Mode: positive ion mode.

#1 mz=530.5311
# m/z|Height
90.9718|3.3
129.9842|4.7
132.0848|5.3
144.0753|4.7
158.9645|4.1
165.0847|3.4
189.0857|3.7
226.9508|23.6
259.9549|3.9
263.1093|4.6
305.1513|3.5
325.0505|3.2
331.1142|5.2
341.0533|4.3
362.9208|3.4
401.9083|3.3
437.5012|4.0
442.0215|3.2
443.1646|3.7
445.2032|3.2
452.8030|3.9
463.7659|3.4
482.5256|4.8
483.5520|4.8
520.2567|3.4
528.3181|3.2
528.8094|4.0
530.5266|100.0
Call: Best ion formula, uncertain: C34H69NNaO+. Another ion of the same compound would help confirm this. Elutes at 734 s.

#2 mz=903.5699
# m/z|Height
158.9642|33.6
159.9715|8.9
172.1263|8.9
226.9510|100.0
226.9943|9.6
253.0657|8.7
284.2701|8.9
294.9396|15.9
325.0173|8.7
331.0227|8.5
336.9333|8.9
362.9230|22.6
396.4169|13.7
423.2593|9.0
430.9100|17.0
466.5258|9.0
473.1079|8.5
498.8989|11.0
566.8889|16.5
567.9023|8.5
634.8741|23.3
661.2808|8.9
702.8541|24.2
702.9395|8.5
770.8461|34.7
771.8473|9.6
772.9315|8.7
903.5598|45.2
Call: Best ion formula, uncertain: C55H75N4O7+. This scan alone may not settle the call. Much of the strong signal is not assigned to this ion. Elutes at 744 s.

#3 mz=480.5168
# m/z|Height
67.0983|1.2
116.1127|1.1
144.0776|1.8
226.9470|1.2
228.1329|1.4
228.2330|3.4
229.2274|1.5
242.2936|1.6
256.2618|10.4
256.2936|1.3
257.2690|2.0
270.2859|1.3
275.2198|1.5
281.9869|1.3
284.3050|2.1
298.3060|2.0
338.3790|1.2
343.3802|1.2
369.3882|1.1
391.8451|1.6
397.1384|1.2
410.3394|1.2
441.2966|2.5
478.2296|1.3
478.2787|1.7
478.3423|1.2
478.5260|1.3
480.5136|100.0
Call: Best ion formula, uncertain: C32H66NO+. This scan alone may not settle the call. Elutes at 734 s.

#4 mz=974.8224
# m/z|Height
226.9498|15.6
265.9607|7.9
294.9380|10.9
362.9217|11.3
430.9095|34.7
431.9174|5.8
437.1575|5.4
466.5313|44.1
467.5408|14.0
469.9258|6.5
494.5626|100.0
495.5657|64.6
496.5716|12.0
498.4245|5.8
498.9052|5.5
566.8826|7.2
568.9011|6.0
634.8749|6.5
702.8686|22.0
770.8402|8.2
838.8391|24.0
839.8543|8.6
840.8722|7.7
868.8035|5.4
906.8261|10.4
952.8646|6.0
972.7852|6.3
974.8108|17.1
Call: Best ion formula, uncertain: C63H108NO6+. This scan alone may not settle the call. Elutes at 736 s.

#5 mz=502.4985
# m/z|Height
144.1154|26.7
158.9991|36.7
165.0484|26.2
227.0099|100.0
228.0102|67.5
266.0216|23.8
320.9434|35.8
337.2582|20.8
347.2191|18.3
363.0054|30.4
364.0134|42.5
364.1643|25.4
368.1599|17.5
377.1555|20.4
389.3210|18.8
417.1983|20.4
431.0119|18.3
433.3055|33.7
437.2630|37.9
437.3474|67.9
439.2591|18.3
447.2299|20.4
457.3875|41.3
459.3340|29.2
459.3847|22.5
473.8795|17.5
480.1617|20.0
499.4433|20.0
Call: Best ion formula, uncertain: C32H65NNaO+. Another ion of the same compound would help confirm this. Much of the strong signal is not assigned to this ion. Elutes at 731 s.

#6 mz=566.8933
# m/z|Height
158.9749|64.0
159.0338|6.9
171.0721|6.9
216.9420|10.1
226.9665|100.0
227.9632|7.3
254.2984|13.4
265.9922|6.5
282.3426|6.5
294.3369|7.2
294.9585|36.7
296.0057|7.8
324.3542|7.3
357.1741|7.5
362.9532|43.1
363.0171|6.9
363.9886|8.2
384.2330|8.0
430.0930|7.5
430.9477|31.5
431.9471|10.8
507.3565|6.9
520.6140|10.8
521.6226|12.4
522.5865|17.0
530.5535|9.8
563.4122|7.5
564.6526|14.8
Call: Reads as inorganic or metal-containing ion. This scan alone may not settle the call. Confidence 0.71. Elutes at 745 s.

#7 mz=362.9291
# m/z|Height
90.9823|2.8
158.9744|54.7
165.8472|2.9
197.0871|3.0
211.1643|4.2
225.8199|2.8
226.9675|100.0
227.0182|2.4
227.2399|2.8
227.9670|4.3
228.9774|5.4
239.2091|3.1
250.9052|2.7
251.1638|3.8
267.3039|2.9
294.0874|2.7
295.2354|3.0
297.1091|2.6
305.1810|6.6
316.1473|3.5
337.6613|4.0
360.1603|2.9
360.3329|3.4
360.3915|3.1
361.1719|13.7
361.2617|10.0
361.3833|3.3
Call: Reads as inorganic or metal-containing ion. This scan alone may not settle the call. Confidence 0.62. Elutes at 747 s.

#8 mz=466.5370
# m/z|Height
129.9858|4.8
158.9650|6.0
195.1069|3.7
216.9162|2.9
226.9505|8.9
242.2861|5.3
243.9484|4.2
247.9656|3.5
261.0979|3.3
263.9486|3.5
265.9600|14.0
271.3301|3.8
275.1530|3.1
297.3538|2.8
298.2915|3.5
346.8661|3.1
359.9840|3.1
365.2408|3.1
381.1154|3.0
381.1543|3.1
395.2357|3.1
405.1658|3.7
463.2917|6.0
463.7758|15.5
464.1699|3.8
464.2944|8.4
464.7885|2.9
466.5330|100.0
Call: Best ion formula, uncertain: C32H68N+. This scan alone may not settle the call. Elutes at 732 s.

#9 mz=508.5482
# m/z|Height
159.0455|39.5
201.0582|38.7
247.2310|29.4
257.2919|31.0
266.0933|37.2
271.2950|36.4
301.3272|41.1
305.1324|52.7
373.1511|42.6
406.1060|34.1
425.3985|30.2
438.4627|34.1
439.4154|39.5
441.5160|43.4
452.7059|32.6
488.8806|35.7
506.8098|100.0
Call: Best ion formula, uncertain: C34H70NO+. This scan alone may not settle the call. Elutes at 728 s.

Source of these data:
Species: Cyanobacteria
Mass spectrometer: maXis
Preparation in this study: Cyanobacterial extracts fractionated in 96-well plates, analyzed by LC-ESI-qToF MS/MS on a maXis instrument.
Method: LC-ESI-qToF MS/MS, maXis
Data set: Cyanobacteria
